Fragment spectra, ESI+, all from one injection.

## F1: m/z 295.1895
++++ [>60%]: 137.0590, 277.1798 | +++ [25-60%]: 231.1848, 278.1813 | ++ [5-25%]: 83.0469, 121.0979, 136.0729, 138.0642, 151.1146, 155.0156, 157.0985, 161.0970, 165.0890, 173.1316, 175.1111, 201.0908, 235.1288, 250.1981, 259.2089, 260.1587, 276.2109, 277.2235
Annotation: Best ion formula, uncertain: C17H27O4+. Some main peaks are unassigned, so the spectrum may be mixed. Retention time: 282 s.

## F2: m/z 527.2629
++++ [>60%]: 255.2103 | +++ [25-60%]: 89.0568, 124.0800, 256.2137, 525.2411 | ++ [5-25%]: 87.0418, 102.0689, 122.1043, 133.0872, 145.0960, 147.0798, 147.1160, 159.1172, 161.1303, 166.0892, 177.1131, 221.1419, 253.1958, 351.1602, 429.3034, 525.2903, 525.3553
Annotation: By mass alone: 147.1160 C11H15+. Retention time: 283 s.

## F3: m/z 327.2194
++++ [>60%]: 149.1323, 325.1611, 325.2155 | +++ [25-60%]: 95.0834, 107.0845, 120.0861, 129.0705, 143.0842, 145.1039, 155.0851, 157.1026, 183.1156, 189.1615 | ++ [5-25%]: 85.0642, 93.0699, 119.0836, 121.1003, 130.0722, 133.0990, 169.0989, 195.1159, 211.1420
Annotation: By mass alone: 149.1323 C11H17+, 121.1003 C9H13+, 93.0699 C7H9+, 85.0642 C5H9O+. Retention time: 309 s.

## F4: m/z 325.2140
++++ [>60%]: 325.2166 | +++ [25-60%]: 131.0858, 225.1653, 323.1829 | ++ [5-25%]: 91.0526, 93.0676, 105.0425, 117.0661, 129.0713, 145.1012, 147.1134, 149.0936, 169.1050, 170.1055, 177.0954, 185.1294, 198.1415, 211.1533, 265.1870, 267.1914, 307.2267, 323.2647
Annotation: By mass alone: 145.1012 C11H13+, 117.0661 C4H9N2O2+. Retention time: 315 s.

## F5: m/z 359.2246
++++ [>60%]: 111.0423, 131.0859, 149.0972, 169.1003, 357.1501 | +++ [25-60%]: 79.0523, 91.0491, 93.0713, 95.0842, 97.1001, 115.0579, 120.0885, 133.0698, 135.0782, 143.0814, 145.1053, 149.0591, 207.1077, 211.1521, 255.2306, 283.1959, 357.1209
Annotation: By mass alone: 169.1003 C13H13+, 143.0814 C6H11N2O2+. Retention time: 318 s.

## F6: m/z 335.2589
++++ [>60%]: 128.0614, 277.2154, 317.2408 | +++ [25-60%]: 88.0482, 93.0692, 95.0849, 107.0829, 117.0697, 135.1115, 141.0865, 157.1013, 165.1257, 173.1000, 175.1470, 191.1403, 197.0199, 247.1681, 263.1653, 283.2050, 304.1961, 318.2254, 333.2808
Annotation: Best ion formula, uncertain: C21H35O3+. Retention time: 318 s.

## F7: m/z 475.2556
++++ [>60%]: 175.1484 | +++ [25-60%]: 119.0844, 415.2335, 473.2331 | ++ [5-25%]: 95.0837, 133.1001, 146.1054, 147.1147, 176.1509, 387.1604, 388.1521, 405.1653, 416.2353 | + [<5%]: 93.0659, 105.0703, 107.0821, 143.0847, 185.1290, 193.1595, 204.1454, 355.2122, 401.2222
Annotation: Best ion formula, uncertain: C23H39O10+. Another ion of the same compound would help confirm this. Retention time: 325 s.
Peak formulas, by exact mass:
175.1484 C13H19+
143.0847 C11H11+
133.1001 C10H13+
119.0844 C9H11+
105.0703 C8H9+

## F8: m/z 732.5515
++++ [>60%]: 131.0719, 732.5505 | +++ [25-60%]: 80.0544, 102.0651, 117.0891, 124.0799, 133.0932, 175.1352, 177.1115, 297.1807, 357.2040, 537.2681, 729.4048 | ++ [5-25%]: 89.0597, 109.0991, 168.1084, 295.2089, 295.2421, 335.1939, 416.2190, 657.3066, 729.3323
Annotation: By mass alone: 89.0597 C4H9O2+. Retention time: 330 s.

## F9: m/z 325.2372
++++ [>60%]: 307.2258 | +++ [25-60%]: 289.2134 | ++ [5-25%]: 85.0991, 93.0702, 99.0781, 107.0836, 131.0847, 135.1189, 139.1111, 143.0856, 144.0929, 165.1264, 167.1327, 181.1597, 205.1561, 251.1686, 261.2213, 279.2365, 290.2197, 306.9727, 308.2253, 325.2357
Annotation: Best ion formula, uncertain: C19H33O4+. Retention time: 340 s.
Peak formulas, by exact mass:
325.2357 precursor
307.2258 C19H31O3+
261.2213 C18H29O+
165.1264 C11H17O+
143.0856 C11H11+
139.1111 C9H15O+
131.0847 C10H11+
93.0702 C7H9+

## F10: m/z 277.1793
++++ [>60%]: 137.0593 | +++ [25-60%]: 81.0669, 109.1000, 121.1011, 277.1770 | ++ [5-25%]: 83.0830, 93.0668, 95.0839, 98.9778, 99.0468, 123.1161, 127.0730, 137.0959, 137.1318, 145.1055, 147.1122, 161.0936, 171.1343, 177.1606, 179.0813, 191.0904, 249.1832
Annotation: Best ion formula, uncertain: C17H25O3+. Retention time: 341 s.

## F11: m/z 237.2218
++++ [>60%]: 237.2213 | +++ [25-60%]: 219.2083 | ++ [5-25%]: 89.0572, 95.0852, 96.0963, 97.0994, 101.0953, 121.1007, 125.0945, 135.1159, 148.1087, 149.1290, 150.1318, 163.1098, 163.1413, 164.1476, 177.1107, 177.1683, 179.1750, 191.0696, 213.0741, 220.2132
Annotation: Best ion formula, uncertain: C16H29O+. Retention time: 346 s.

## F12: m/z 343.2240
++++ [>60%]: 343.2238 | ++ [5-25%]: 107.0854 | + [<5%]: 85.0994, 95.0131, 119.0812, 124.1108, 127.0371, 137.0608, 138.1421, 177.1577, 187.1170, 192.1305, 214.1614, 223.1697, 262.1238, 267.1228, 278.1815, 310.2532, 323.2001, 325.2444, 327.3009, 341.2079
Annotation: Best ion formula, uncertain: C20H32NaO3+. Retention time: 348 s.

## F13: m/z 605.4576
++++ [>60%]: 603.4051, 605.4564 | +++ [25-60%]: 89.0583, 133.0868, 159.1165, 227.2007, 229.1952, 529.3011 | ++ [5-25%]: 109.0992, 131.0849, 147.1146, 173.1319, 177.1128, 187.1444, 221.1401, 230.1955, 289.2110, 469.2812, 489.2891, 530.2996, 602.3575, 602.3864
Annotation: Best ion formula, uncertain: C40H61O4+. Retention time: 354 s.

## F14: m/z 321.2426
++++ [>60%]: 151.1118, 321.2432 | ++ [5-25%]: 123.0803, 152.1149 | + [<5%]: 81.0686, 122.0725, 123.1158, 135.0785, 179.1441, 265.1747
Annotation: Ion formula C20H33O3+; adduct and structure open. This scan alone may not settle the call. Retention time: 354 s.
Peak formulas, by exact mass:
321.2432 precursor
151.1118 C10H15O+
123.0803 C8H11O+

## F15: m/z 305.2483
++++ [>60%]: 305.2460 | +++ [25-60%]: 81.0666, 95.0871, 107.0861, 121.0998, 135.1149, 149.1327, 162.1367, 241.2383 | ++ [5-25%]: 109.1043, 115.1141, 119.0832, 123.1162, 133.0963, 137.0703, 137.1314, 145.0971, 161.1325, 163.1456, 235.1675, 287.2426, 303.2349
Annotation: Ion formula C20H33O2+; adduct and structure open. Retention time: 357 s.

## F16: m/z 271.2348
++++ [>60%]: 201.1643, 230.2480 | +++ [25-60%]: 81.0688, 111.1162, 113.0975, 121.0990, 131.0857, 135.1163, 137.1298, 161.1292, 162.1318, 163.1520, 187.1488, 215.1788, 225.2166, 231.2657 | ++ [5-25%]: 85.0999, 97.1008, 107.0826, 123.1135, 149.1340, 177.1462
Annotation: Not annotated. Retention time: 358 s.

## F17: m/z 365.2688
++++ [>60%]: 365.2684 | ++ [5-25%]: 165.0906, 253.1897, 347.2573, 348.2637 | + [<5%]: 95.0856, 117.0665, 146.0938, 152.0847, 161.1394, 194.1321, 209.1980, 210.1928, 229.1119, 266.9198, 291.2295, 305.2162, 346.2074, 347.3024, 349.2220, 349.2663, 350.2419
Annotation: Ion formula C22H37O4+; adduct and structure open. Retention time: 360 s.

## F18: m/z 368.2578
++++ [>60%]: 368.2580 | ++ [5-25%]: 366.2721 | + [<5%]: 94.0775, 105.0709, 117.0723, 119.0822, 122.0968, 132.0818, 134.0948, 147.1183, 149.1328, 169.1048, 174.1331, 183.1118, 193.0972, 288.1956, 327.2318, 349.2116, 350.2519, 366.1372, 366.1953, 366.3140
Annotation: Best ion formula, uncertain: C24H34NO2+. This scan alone may not settle the call. Retention time: 364 s.

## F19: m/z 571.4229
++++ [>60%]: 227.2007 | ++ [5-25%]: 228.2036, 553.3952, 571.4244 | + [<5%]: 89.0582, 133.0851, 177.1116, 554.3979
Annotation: Ranked ion formulas (unconfirmed): C33H55N4O4+ (score 0.18, explains 60%); C32H59O8+ (score 0.14, explains 53%). Retention time: 374 s.

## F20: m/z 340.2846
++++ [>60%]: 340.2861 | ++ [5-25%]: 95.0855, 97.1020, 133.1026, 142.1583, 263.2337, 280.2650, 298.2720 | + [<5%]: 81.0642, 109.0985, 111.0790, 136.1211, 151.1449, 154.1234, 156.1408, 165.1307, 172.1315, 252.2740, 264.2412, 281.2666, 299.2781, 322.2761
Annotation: Losses from the precursor: C2H2O to 298.2720. By mass alone: 142.1583 C9H20N+, 95.0855 C7H11+. Retention time: 399 s.

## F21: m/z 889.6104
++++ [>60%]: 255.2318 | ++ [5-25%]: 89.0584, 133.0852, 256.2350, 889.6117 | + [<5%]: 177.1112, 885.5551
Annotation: [M+H]+ of C44H88O17; a weak lead is CCCCCCCCCCCCCC(=O)OCCOCCOCCOCCOCCOCCOCCOCCOCCOCCOCCOCCOCCOCCOCCO or something close to it. Retention time: 404 s.
Chance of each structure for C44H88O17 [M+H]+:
CCCCCCCCCCCCCC(=O)OCCOCCOCCOCCOCCOCCOCCOCCOCCOCCOCCOCCOCCOCCOCCO (0.65)
something else (0.35)
Peak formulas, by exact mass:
889.6117 precursor
255.2318 C16H31O2+
133.0852 C6H13O3+

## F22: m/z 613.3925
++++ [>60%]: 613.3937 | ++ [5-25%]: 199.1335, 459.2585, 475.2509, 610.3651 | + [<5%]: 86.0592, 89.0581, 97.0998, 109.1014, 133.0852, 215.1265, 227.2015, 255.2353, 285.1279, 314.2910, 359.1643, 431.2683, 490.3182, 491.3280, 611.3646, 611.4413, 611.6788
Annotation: By mass alone: 133.0852 C6H13O3+, 109.1014 C8H13+, 86.0592 C4H8NO+. Retention time: 420 s.

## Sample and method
Organism or sample type: Homo sapiens
Acquired on: maXis impact HD
Method: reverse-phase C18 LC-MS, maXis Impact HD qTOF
Extract: 90% ethanol-water
Material: stool (fecal swab)
Title: American Gut Phase 1 - Metabolomics
